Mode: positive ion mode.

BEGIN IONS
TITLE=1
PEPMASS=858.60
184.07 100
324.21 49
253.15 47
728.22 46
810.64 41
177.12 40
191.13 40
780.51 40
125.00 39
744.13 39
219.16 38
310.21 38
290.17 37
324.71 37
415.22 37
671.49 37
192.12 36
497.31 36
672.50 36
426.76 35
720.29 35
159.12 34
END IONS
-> Probably PC 42:8, C50H84NO8P, as [M+H]+. RT = 36.5 min

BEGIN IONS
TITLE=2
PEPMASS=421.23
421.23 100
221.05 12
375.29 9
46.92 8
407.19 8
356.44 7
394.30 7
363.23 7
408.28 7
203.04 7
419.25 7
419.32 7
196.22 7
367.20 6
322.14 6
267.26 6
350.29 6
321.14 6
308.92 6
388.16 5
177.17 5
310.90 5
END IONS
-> [M+Na]+ of C18H39O7P; best candidate, uncertain: Tri(butoxyethyl)phosphate, CCCCOCCOP(=O)(OCCOCCCC)OCCOCCCC. RT = 36.6 min

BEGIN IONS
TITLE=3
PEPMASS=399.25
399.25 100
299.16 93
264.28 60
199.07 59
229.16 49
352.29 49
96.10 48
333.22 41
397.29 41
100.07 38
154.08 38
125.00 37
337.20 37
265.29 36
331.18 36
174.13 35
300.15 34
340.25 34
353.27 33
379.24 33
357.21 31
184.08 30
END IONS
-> Best ion formula, uncertain: C18H40O7P+. A better scan would help confirm this. RT = 36.6 min

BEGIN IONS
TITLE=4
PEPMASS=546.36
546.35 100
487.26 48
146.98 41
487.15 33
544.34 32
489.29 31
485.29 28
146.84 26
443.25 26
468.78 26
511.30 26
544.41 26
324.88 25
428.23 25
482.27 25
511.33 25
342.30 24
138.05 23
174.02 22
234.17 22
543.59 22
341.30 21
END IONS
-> Best ion formula, uncertain: C26H54NNaO7P+. Another ion of the same compound would help confirm this. RT = 37.1 min

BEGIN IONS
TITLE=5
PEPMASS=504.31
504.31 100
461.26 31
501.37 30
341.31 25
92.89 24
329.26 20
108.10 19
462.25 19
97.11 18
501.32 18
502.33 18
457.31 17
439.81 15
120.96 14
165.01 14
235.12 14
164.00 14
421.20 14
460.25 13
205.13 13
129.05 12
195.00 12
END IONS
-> Tentatively the lipid LPE 18:0 (C23H48NO7P, [M+Na]+). RT = 37.1 min

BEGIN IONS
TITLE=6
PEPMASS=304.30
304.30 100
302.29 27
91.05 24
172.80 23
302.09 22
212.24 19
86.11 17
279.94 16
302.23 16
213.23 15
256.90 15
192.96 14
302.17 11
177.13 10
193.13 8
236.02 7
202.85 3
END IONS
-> Best ion formula, uncertain: C21H38N+. RT = 37.2 min

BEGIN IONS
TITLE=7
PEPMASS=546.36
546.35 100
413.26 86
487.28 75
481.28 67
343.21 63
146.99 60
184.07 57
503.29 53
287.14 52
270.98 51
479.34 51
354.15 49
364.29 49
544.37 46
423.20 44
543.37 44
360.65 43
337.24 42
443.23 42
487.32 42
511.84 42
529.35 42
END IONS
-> Best ion formula, uncertain: C26H54NNaO7P+. Another ion of the same compound would help confirm this. RT = 37.8 min

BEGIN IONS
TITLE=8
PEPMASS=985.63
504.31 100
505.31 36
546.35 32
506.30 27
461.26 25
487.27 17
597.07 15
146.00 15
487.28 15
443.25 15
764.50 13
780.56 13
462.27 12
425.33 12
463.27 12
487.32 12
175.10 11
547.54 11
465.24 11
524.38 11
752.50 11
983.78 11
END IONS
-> Tentatively the lipid LPE 18:0 (C23H48NO7P, [2M+Na]+). Another ion of the same compound would help confirm this. RT = 38.0 min

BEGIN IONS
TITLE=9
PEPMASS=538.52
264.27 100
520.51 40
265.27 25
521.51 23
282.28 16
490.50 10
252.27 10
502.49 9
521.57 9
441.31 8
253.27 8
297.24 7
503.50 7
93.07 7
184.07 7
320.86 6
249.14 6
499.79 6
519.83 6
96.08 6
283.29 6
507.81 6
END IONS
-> Probably Cer 34:1;O2, C34H67NO3, as [M+H]+. RT = 38.2 min

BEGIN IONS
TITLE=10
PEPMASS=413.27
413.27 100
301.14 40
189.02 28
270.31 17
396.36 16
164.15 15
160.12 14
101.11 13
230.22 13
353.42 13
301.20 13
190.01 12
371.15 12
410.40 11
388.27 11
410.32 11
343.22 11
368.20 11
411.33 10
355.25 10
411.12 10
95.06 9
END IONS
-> Best ion formula, uncertain: C24H38NaO4+. RT = 39.2 min

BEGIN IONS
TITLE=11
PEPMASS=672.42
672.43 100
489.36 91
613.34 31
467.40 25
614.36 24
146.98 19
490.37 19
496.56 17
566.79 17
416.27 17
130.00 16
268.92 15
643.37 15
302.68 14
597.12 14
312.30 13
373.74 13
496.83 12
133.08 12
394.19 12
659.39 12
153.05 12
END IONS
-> Probably PC 25:1;O, C33H64NO9P, as [M+Na]+. RT = 39.2 min

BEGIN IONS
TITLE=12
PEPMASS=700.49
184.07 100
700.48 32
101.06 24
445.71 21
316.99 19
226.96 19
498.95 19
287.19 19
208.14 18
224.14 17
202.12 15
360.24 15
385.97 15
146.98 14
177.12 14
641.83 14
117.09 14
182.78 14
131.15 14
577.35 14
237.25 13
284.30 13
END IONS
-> Tentatively the lipid PC 30:3 (C38H70NO8P, [M+H]+). RT = 39.4 min

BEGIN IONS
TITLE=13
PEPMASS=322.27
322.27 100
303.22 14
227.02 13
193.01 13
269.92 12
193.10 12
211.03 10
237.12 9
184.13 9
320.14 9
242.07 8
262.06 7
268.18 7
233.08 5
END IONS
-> Best ion formula, uncertain: C18H37NNaO2+. Another ion of the same compound would help confirm this. RT = 40.2 min

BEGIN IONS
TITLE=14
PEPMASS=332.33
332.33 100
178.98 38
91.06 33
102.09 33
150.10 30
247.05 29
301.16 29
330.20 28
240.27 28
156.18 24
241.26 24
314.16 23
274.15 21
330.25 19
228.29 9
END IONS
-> Best ion formula, uncertain: C23H42N+. RT = 40.5 min

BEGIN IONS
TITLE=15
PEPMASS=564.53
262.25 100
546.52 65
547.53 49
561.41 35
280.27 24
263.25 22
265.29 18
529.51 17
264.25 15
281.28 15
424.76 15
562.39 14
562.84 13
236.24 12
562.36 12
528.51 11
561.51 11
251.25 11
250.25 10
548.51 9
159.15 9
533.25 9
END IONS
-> Ion C36H70NO3+, likely [M+H]+ of C36H69NO3; structure open. RT = 41.4 min

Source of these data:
Organism or sample type: Mus musculus
Mass spectrometer: maXis
Material: brain
Dataset: Autism MIA mouse model 20140808
Accession: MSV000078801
